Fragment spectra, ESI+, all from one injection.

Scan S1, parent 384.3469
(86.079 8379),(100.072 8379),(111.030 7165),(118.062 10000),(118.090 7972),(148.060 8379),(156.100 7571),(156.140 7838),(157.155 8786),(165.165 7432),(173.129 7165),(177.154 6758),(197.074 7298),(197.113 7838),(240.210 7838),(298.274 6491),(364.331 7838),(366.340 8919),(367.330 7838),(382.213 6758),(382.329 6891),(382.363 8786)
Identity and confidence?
Best ion formula, uncertain: C23H46NO3+. Much of the strong signal is not assigned to this ion. RT = 7.9 min

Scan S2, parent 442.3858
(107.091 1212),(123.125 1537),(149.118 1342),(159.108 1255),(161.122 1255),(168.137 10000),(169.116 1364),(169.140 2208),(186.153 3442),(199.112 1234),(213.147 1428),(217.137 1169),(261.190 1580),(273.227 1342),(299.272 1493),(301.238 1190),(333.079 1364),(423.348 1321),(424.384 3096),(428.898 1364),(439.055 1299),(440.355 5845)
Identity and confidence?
Best ion formula, uncertain: C26H52NO4+. Much of the strong signal is not assigned to this ion. RT = 8.3 min

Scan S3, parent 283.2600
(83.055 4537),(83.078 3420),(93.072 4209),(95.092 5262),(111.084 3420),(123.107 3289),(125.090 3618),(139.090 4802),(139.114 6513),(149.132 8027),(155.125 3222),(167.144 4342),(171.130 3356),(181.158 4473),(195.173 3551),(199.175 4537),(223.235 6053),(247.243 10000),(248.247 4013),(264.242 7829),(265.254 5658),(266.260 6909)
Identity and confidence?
Composition C18H35O2+; not identified further. This scan alone may not settle the call. RT = 8.0 min

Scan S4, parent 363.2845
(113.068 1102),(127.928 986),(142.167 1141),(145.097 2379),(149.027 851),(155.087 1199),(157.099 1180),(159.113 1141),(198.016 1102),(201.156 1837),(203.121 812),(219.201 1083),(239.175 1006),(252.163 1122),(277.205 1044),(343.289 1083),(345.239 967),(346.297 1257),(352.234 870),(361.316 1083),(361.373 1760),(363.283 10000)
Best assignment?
Composition C21H40NaO3+; not identified further. This ion alone may not settle the call. RT = 8.0 min

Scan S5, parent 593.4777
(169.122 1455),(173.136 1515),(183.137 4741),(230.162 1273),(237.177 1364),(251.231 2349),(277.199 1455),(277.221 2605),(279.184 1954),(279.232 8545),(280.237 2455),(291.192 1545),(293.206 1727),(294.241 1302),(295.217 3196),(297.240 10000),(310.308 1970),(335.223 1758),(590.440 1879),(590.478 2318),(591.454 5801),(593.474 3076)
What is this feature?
Composition C36H65O6+; not identified further. This scan alone may not settle the call. Much of the strong signal is not assigned to this ion. RT = 8.5 min

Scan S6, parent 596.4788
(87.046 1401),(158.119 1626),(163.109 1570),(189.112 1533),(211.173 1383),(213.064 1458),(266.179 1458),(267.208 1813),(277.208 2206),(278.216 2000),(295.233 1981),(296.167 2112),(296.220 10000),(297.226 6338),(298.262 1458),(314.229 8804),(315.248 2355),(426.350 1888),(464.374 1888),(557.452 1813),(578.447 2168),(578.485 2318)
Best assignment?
Small ions: 87.046 C4H7O2+. RT = 8.2 min

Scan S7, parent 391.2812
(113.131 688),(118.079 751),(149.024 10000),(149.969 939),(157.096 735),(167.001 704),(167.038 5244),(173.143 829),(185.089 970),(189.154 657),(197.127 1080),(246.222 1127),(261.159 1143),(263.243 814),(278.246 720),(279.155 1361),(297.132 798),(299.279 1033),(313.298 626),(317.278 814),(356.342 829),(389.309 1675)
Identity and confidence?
Best ion formula, uncertain: C24H39O4+. Much of the strong signal is not assigned to this ion. RT = 8.4 min

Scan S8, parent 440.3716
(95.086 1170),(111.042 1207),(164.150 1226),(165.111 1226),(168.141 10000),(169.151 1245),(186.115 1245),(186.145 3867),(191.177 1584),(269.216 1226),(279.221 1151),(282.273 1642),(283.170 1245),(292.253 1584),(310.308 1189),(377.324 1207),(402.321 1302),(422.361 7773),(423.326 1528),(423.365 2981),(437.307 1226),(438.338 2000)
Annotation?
Losses from the precursor: H2O to 422.361. Small ions: 95.086 C7H11+. RT = 7.9 min

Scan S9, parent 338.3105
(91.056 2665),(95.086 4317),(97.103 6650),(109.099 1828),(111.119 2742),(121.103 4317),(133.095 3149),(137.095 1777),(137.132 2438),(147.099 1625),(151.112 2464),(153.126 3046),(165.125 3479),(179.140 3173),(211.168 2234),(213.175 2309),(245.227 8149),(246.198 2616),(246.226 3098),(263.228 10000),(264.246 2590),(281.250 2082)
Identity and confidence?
Small ions: 133.095 C5H13N2O2+, 121.103 C9H13+. RT = 7.9 min

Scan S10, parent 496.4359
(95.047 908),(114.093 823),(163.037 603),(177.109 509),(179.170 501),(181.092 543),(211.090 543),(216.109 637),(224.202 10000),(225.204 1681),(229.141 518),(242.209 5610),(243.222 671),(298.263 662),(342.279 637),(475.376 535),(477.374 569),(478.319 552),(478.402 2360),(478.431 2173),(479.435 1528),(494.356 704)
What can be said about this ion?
A weak lead: Cer 30:2;O3, C30H57NO4, [M+H]+. RT = 8.5 min.
Annotated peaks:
  478.431 C30H56NO3+ loss of H2O
  224.202 C14H26NO+
  114.093 C6H12NO+

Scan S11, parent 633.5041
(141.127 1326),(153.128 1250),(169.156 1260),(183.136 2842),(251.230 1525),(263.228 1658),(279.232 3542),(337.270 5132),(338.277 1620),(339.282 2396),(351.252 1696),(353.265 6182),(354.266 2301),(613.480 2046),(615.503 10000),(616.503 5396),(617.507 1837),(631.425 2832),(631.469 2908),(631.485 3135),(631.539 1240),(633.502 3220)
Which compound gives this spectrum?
Best ion formula, uncertain: C39H69O6+. This scan alone may not settle the call. RT = 8.6 min

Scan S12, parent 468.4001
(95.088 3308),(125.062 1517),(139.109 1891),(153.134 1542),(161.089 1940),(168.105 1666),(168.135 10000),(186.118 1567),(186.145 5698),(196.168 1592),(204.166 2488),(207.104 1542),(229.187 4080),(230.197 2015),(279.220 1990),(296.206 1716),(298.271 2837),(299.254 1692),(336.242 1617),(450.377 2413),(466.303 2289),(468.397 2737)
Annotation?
Best ion formula, uncertain: C28H54NO4+. This scan alone may not settle the call. Much of the strong signal is not assigned to this ion. RT = 8.2 min

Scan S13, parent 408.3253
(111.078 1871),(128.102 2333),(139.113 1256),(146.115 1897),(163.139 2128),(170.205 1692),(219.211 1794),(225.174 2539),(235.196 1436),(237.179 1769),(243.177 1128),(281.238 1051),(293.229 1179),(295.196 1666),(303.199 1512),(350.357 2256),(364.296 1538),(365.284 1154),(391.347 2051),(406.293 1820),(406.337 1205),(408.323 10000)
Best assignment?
Composition C26H43NNaO+; not identified further. This ion alone may not settle the call. Much of the strong signal is not assigned to this ion. RT = 8.2 min

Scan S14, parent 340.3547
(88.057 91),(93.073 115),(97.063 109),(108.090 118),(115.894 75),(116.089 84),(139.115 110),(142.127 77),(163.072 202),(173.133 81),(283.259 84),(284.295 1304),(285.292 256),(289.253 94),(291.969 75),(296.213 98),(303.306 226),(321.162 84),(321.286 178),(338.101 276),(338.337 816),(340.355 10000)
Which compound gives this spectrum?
Best ion formula, uncertain: C22H46NO+. RT = 8.5 min

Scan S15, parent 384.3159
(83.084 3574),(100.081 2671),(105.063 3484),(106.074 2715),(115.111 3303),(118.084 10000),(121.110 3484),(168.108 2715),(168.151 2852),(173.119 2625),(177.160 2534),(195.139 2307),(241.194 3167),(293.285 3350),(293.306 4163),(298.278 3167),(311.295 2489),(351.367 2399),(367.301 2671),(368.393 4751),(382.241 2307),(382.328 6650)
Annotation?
Small ions: 83.084 C6H11+. RT = 7.9 min

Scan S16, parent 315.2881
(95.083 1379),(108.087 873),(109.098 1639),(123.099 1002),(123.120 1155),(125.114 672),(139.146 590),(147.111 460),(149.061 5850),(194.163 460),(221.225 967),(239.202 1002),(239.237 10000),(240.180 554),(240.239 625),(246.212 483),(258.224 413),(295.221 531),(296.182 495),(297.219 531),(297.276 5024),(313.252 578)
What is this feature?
Likely formula C19H38O3 ([M+H]+, ion C19H39O3+). This scan alone may not settle the call. RT = 7.9 min.
Candidates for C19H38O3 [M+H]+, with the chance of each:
  2-hydroxypropyl hexadecanoate, CCCCCCCCCCCCCCCC(=O)OCC(C)O 16%
  none of these 84%
Annotated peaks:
  297.276 C19H37O2+ loss of H2O
  239.237 C16H31O+ loss of C3H8O2
  221.225 C16H29+ loss of C3H10O3

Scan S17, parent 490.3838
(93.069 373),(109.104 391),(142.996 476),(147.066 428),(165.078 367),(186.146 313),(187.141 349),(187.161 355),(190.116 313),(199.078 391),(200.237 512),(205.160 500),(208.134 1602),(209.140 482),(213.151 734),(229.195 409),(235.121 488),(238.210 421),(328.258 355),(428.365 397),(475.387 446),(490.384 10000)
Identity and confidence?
Best ion formula, uncertain: C28H53NNaO4+. This ion alone may not settle the call. RT = 8.3 min

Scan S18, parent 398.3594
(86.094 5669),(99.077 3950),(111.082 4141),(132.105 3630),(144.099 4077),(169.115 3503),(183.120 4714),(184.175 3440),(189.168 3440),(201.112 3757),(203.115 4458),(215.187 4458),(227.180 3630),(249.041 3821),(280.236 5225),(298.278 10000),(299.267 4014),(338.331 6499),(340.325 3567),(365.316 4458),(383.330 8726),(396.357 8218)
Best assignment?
Best ion formula, uncertain: C24H48NO3+. This scan alone may not settle the call. Much of the strong signal is not assigned to this ion. RT = 8.1 min

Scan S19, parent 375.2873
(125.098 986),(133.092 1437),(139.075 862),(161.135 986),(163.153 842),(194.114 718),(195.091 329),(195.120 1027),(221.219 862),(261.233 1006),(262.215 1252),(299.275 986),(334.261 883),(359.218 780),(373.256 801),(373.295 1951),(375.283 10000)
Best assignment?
Best ion formula, uncertain: C22H40NaO3+. This ion alone may not settle the call. RT = 8.1 min

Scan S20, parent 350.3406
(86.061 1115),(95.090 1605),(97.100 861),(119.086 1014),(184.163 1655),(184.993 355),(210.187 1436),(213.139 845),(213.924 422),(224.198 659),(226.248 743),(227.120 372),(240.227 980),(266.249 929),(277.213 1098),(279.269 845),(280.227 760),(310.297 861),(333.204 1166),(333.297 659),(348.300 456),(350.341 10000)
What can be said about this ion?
Best ion formula, uncertain: C23H44NO+. This scan alone may not settle the call. RT = 8.0 min

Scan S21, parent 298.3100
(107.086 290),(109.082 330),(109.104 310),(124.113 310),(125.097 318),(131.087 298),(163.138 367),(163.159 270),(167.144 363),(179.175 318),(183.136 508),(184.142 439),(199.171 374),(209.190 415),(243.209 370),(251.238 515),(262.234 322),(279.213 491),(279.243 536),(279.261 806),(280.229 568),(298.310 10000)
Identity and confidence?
Best ion formula, uncertain: C19H40NO+. This scan alone may not settle the call. RT = 8.0 min

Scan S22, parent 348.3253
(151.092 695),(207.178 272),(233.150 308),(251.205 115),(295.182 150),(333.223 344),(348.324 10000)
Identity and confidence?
Composition C21H43NNaO+; not identified further. This ion alone may not settle the call. RT = 8.2 min

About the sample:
Source: Homo sapiens
MS platform: maXis
Preparation in this study: Swabs extracted with 80% methanol containing sulfamethazine, sonicated, incubated, lyophilised; reverse-phase C18 LC-MS/MS on a maXis II QTOF, positive electrospray.
Material: skin swab
Extract: 80% methanol
Clinical group: deceased
Treatment: decomposition of donor body outdoors
Method: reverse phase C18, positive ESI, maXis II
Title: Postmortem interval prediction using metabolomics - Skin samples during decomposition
